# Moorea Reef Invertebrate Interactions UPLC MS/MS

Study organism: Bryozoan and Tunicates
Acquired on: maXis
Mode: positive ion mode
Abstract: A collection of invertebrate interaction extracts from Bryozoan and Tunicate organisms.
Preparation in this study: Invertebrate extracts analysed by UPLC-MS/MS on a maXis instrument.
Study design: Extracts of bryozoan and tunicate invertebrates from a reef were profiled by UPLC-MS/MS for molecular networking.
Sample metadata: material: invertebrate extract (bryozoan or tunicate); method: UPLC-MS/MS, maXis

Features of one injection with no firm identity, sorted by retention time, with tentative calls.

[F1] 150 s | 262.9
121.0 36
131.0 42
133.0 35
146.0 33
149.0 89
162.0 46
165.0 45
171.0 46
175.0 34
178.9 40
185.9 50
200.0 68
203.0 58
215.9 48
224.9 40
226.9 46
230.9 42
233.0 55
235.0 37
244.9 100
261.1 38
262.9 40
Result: Likely inorganic or metal-containing ion.

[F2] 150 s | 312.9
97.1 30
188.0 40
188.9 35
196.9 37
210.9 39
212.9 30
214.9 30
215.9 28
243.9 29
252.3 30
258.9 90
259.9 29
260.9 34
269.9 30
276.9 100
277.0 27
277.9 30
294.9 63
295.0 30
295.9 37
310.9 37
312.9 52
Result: Likely inorganic or metal-containing ion.

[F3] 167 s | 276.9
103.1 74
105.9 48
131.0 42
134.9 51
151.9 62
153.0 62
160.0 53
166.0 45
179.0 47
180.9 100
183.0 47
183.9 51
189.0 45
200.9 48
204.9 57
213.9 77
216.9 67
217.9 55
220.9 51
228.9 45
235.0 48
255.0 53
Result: Likely inorganic or metal-containing ion.
